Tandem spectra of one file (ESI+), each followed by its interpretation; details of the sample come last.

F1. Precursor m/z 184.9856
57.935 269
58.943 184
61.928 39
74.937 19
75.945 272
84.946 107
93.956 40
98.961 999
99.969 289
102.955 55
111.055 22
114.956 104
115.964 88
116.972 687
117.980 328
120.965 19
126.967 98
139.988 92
Reads as inorganic or metal-containing ion. Confidence 0.80. Observed at 14.3 min.

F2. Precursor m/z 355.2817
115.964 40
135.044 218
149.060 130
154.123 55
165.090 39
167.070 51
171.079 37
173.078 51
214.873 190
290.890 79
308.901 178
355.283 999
Best ion formula, uncertain: C19H40NaO4+. Another ion of the same compound would help confirm this. Observed at 14.4 min.

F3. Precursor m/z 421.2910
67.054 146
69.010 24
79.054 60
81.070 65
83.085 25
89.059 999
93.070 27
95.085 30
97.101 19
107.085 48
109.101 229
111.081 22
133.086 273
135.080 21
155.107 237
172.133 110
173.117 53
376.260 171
Candidate ion formulas, none certain: C20H41N2O7+ (score 0.52, explains 90%). Assuming C20H41N2O7+: fragment formulas: 173.117 C9H17O3+, 172.133 C9H18NO2+, 155.107 C9H15O2+, 133.086 C6H13O3+, 109.101 C8H13+, 107.085 C8H11+, 89.059 C4H9O2+, 81.070 C6H9+, 79.054 C6H7+, 67.054 C5H7+. Observed at 14.4 min.

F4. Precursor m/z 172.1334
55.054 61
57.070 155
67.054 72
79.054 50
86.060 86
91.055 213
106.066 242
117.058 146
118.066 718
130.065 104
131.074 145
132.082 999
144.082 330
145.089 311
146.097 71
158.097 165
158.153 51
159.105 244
Best ion formula, uncertain: C9H18NO2+. Some main peaks are unassigned, so the spectrum may be mixed. Observed at 14.4 min.

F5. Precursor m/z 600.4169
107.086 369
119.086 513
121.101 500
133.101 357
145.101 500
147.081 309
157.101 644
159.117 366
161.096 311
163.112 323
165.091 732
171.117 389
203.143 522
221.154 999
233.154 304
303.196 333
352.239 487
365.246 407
Fragments with one fitting formula: 171.117 C13H15+, 165.091 C10H13O2+, 163.112 C11H15O+, 159.117 C12H15+, 157.101 C12H13+, 145.101 C11H13+, 133.101 C10H13+, 121.101 C9H13+, 119.086 C9H11+, 107.086 C8H11+. Candidate ion formulas, none certain: C36H59NO4P+ (score 0.13, explains 100%). Observed at 14.4 min.

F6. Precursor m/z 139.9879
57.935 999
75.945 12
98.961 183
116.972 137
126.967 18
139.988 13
Reads as inorganic or metal-containing ion. Confidence 0.80. Observed at 14.4 min.

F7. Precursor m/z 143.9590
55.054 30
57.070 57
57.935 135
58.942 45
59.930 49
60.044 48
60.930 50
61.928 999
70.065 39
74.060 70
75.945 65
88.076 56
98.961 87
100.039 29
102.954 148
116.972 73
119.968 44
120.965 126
Reads as inorganic or metal-containing ion. Confidence 0.80. Observed at 14.4 min.

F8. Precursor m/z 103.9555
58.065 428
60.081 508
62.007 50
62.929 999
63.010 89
No confident match or formula. Observed at 14.4 min.

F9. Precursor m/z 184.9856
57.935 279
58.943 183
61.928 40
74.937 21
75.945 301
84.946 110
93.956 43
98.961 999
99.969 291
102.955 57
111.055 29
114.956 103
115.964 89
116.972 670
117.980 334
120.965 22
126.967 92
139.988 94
Reads as inorganic or metal-containing ion. Confidence 0.80. Observed at 14.4 min.

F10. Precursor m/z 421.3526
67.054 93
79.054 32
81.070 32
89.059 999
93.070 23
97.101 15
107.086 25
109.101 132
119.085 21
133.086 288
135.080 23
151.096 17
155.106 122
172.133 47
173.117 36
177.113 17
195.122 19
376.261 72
Likely formula C23H48O6 ([M+H]+, ion C23H49O6+). Class: Organooxygen compounds. Confidence 0.83. Observed at 14.4 min.
Peak formulas, by exact mass: 67.054: C5H7+ | 109.101: C8H13+ | 155.106: C9H15O2+
Possible structures for C23H48O6 [M+H]+ (probability): 2-[2-[2-[2-(2-tridecoxyethoxy)ethoxy]ethoxy]ethoxy]ethanol, CCCCCCCCCCCCCOCCOCCOCCOCCOCCO: 0.24 | not listed: 0.76

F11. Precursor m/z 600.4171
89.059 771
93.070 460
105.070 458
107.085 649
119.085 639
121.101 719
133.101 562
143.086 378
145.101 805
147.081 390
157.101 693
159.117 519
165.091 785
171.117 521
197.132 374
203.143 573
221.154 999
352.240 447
Fragments with one fitting formula: 171.117 C13H15+, 165.091 C10H13O2+, 159.117 C12H15+, 157.101 C12H13+, 145.101 C11H13+, 143.086 C11H11+, 133.101 C10H13+, 121.101 C9H13+, 119.085 C9H11+, 107.085 C8H11+, 105.070 C8H9+, 93.070 C7H9+, 89.059 C4H9O2+. Observed at 14.5 min.

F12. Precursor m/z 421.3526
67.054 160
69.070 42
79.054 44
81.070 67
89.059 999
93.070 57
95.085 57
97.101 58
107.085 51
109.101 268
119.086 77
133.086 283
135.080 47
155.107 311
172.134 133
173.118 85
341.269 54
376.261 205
Likely formula C23H48O6 ([M+H]+, ion C23H49O6+). Class: Organooxygen compounds. Confidence 0.83. Observed at 14.5 min.
Peak formulas, by exact mass: 67.054: C5H7+ | 69.070: C5H9+ | 79.054: C6H7+ | 81.070: C6H9+ | 93.070: C7H9+ | 95.085: C7H11+ | 97.101: C7H13+ | 107.085: C8H11+ | 109.101: C8H13+ | 119.086: C9H11+ | 135.080: C9H11O+ | 155.107: C9H15O2+
Possible structures for C23H48O6 [M+H]+ (probability): 2-[2-[2-[2-(2-tridecoxyethoxy)ethoxy]ethoxy]ethoxy]ethanol, CCCCCCCCCCCCCOCCOCCOCCOCCOCCO: 0.24 | not listed: 0.76

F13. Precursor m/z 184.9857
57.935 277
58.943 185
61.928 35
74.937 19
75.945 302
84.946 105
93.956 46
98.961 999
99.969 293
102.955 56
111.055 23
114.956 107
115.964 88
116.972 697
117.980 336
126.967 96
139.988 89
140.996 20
Reads as inorganic or metal-containing ion. Confidence 0.80. Observed at 14.5 min.

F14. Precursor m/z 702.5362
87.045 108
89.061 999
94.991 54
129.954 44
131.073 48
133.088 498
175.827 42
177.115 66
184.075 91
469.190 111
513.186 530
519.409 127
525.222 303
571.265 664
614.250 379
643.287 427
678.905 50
Best ion formula, uncertain: C35H76NO12+. A better scan would help confirm this. Some main peaks are unassigned, so the spectrum may be mixed. Observed at 14.6 min.

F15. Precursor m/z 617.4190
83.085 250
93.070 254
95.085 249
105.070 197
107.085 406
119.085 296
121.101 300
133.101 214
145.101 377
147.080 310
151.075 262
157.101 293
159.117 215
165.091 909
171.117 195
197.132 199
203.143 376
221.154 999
Best ion formula, uncertain: C40H57O5+. Confidence 0.88. Observed at 14.6 min.
Peak formulas, by exact mass: 83.085: C6H11+ | 93.070: C7H9+ | 95.085: C7H11+ | 105.070: C8H9+ | 107.085: C8H11+ | 119.085: C9H11+ | 121.101: C9H13+ | 133.101: C10H13+ | 145.101: C11H13+ | 147.080: C10H11O+ | 151.075: C9H11O2+ | 157.101: C12H13+ | 159.117: C12H15+ | 165.091: C10H13O2+ | 171.117: C13H15+ | 197.132: C15H17+ | 203.143: C14H19O+ | 221.154: C14H21O2+

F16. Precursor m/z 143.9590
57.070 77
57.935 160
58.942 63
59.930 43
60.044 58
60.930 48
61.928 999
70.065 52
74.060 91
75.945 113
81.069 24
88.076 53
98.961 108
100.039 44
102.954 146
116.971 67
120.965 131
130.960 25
Reads as inorganic or metal-containing ion. Confidence 0.80. Observed at 14.6 min.

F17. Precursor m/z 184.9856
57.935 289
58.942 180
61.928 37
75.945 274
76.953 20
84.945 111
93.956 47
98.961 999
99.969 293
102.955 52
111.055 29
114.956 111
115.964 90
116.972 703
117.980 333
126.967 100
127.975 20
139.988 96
Reads as inorganic or metal-containing ion. Confidence 0.80. Observed at 14.6 min.

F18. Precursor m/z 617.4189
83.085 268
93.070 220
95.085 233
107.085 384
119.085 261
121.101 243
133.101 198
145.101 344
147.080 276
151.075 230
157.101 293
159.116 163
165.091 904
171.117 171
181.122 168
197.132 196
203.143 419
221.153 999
Best ion formula, uncertain: C40H57O5+. Class: Prenol lipids. Confidence 0.88. Observed at 14.6 min.
Peak formulas, by exact mass: 83.085: C6H11+ | 93.070: C7H9+ | 95.085: C7H11+ | 107.085: C8H11+ | 119.085: C9H11+ | 121.101: C9H13+ | 133.101: C10H13+ | 145.101: C11H13+ | 147.080: C10H11O+ | 151.075: C9H11O2+ | 157.101: C12H13+ | 159.116: C12H15+ | 165.091: C10H13O2+ | 171.117: C13H15+ | 181.122: C11H17O2+ | 197.132: C15H17+ | 203.143: C14H19O+ | 221.153: C14H21O2+

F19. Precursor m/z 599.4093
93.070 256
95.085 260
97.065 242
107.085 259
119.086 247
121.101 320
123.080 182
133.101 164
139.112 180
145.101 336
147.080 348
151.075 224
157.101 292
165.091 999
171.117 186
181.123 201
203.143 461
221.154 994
Best ion formula, uncertain: C40H55O4+. Confidence 0.81. Observed at 14.6 min.
Peak formulas, by exact mass: 93.070: C7H9+ | 95.085: C7H11+ | 97.065: C6H9O+ | 107.085: C8H11+ | 119.086: C9H11+ | 121.101: C9H13+ | 123.080: C8H11O+ | 133.101: C10H13+ | 139.112: C9H15O+ | 145.101: C11H13+ | 147.080: C10H11O+ | 151.075: C9H11O2+ | 157.101: C12H13+ | 165.091: C10H13O2+ | 171.117: C13H15+ | 181.123: C11H17O2+ | 203.143: C14H19O+ | 221.154: C14H21O2+

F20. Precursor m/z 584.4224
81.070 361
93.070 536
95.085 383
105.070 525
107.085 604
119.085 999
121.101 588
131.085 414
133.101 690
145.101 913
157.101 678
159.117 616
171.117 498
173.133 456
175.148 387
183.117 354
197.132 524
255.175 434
Fragments with one fitting formula: 173.133 C13H17+, 171.117 C13H15+, 159.117 C12H15+, 157.101 C12H13+, 145.101 C11H13+, 133.101 C10H13+, 131.085 C10H11+, 121.101 C9H13+, 119.085 C9H11+, 107.085 C8H11+, 105.070 C8H9+, 95.085 C7H11+, 93.070 C7H9+, 81.070 C6H9+. Candidate ion formulas, none certain: C36H59NO3P+ (score 0.11, explains 100%). Observed at 14.6 min.

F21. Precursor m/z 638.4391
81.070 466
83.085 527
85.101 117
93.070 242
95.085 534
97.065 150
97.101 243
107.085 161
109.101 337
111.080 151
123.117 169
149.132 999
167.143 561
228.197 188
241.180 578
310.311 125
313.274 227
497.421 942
A weak lead: PE 27:0;O, C32H64NO9P, [M+H]+. Confidence 0.78. Observed at 14.6 min.
Peak formulas, by exact mass: 81.070: C6H9+ | 83.085: C6H11+ | 85.101: C6H13+ | 93.070: C7H9+ | 95.085: C7H11+ | 97.065: C6H9O+ | 97.101: C7H13+ | 107.085: C8H11+ | 109.101: C8H13+ | 111.080: C7H11O+ | 123.117: C9H15+ | 149.132: C11H17+ | 167.143: C11H19O+ | 241.180: C14H25O3+ | 310.311: C20H40NO+ | 313.274: C19H37O3+ | 497.421: C30H57O5+ (loss of C2H8NO4P)

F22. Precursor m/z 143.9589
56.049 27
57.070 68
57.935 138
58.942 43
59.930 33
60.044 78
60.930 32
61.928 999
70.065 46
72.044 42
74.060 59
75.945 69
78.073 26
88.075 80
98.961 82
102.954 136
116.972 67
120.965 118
Reads as inorganic or metal-containing ion. Confidence 0.80. Observed at 14.7 min.

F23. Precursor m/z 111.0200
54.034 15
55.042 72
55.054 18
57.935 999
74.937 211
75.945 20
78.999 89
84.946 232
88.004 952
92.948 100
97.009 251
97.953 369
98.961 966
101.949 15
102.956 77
Reads as inorganic or metal-containing ion. Confidence 0.80. Observed at 14.7 min.

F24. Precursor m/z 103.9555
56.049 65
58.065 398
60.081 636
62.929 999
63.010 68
Unknown. Observed at 14.7 min.

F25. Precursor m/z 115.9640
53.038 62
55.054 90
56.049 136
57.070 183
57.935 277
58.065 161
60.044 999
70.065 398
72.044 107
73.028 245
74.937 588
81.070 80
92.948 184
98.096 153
Reads as nickel adduct ion (NiC2H4NO+). A better scan would help confirm this. Confidence 0.85. Observed at 14.7 min.

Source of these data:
Organism: Piper
Acquired on: Orbitrap ID-X
Preparation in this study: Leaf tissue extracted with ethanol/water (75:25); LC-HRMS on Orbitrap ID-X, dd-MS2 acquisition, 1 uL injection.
Extract: ethanol/water 75:25
Method: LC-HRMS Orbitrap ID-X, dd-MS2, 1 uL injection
Material: leaf
Title: Piper Plants LC-HRMS Screening
